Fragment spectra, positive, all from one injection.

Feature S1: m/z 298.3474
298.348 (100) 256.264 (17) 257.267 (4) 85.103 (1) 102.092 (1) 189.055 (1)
Ion formula probably C20H44N+. A better scan would help confirm this. Observed at 501 s.

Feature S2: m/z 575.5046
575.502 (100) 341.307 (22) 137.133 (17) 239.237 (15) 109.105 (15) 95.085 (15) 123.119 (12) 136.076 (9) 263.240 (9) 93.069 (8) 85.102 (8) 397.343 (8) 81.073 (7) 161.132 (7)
Ion formula probably C37H67O4+. Observed at 494 s.

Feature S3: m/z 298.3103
298.312 (100) [C19H40NO+ precursor] 256.265 (17) [C16H34NO+ loss of C3H6] 296.301 (6) 257.267 (5)
Likely formula C19H39NO ([M+H]+, ion C19H40NO+). (p = 0.81). Observed at 554 s.
Chance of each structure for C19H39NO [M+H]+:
Hexadecanoic acid propylamide, CCCCCCCCCCCCCCCC(=O)NCCC: 0.22
Palmitoylisopropylamide, CCCCCCCCCCCCCCCC(=O)NC(C)C: 0.07
2-heptyl-N-propan-2-ylnonanamide, CCCCCCCC(CCCCCCC)C(=O)NC(C)C: 0.03
none of these: 0.68

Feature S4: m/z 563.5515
282.279 (100) [C18H36NO+] 247.242 (26) [C18H31+] 283.281 (24) 265.252 (23) [C18H33O+] 561.377 (13) 337.209 (10) 97.103 (8) 149.132 (8) [C11H17+] 502.332 (8) 95.086 (8) [C7H11+] 128.106 (7) [C7H14NO+] 226.213 (7) 248.249 (7) 266.254 (7)
A weak lead: FA 18:1 amide, C18H35NO, [2M+H]+. This ion alone may not settle the call. (p = 0.59). Observed at 511 s.

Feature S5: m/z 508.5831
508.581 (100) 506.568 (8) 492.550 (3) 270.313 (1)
Ion formula probably C35H74N+. Observed at 611 s.

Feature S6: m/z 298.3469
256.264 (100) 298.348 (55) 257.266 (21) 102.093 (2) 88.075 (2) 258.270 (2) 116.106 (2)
Ion formula probably C20H44N+. Some main peaks are unassigned, so the spectrum may be mixed. Observed at 498 s.

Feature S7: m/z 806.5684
806.569 (100) [C44H82NNaO8P+ precursor] 146.982 (73) [C2H5NaO4P+] 747.494 (64) [C41H73NaO8P+ loss of C3H9N] 623.502 (61) 184.074 (49) 624.505 (29) 748.498 (28) 601.520 (25) [C39H69O4+] 602.523 (11) 749.501 (7) 625.510 (6) 86.098 (6) 164.993 (5) [C2H7NaO5P+] 185.077 (3)
Ion formula probably C44H82NNaO8P+. Class: Glycerophospholipids. (p = 0.74). Observed at 606 s.

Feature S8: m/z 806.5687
806.568 (100) [C44H82NNaO8P+ precursor] 146.982 (69) [C2H5NaO4P+] 623.501 (66) 747.494 (64) [C41H73NaO8P+ loss of C3H9N] 184.074 (53) 748.498 (30) 624.506 (30) 601.520 (28) 602.525 (11) 749.499 (8) 625.507 (6) 86.097 (5) [C5H12N+] 164.992 (5) [C2H7NaO5P+] 465.236 (3)
Ion formula probably C44H82NNaO8P+. (p = 0.74). Observed at 604 s.

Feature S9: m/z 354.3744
354.374 (100) [C23H48NO+ precursor] 284.295 (33) [C18H38NO+ loss of C5H10] 285.297 (5) 116.108 (1) 158.155 (1) 102.091 (1) 172.165 (1) 88.076 (1) 286.305 (1) 144.140 (1) 186.183 (1)
Likely formula C23H47NO ([M+H]+, ion C23H48NO+). A better scan would help confirm this. (p = 0.91). Observed at 605 s.
Chance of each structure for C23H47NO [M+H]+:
amylamine-C18:0, CCCCCCCCCCCCCCCCCC(=O)NCCCCC: 0.20
N-(3-methylbutyl)octadecanamide, CCCCCCCCCCCCCCCCCC(=O)NCCC(C)C: 0.12
CCCCCCCCCCCCCCCCCC(=O)NCC(C)CC (in silico): 0.08
none of these: 0.60

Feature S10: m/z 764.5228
184.074 (100) 185.077 (31) 186.078 (20) 764.520 (10) [C41H76NNaO8P+ precursor] 164.009 (9) [C2H8NNaO4P+] 761.580 (9) 623.502 (8) 760.577 (6) 601.517 (4) [C37H70NaO4+] 721.474 (4) 762.600 (3) 120.966 (3) 624.501 (3) 125.000 (3)
Ion formula probably C41H76NNaO8P+. Class: Glycerophospholipids. (p = 0.58). Observed at 591 s.

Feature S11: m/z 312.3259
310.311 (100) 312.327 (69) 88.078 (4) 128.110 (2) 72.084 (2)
The ion is C20H42NO+. Observed at 567 s.

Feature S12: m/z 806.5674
806.566 (100) [C44H82NNaO8P+ precursor] 146.982 (80) [C2H5NaO4P+] 623.501 (66) 747.494 (64) [C41H73NaO8P+ loss of C3H9N] 184.073 (54) 601.520 (26) [C39H69O4+] 748.497 (24) 624.504 (23) 602.522 (9) 749.498 (8) 164.992 (8) [C2H7NaO5P+] 86.097 (8) [C5H12N+] 625.507 (6) 185.077 (5)
Ion formula probably C44H82NNaO8P+. Class: Glycerophospholipids. (p = 0.74). Observed at 574 s.

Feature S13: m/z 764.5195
184.073 (100) 185.077 (31) 186.078 (17) 164.008 (10) [C2H8NNaO4P+] 761.579 (8) 764.523 (6) [C41H76NNaO8P+ precursor] 623.501 (6) [C39H68NaO4+] 601.520 (5) [C39H69O4+] 760.576 (4) 625.515 (3) 721.479 (3) 602.520 (3) 762.589 (3) 624.507 (2)
Ion formula probably C41H76NNaO8P+. (p = 0.58). Observed at 590 s.

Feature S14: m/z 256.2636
256.263 (100) [C16H34NO+ precursor] 84.082 (17) 238.252 (15) [C16H32N+ loss of H2O] 83.086 (10) [C6H11+] 70.065 (8) [C4H8N+] 98.097 (7) [C6H12N+] 239.256 (3) 95.086 (3) [C7H11+] 81.070 (3) [C6H9+] 97.103 (3) 69.071 (2) [C5H9+] 224.240 (2) 182.192 (2) 84.053 (2)
Likely formula C16H33NO ([M+H]+, ion C16H34NO+). (p = 0.99). Observed at 552 s.

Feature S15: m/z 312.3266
312.327 (100) [C20H42NO+ precursor] 256.264 (86) [C16H34NO+ loss of C4H8] 257.268 (13) 88.077 (3) 116.109 (3) 102.093 (3) 310.311 (3) 130.120 (1) 158.156 (1) 172.170 (1) 149.058 (1)
The ion is C20H42NO+. A better scan would help confirm this. (p = 0.98). Observed at 558 s.

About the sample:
Source given for the study: food metagenome
Instrument: maXis
Preparation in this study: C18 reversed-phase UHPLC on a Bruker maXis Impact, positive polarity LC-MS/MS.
Material: chocolate cake
Setting: food
Rerun: yes
Method: maXis Impact C18 RP-UHPLC positive mode
Study: GFOP CMI workshop test data
Repository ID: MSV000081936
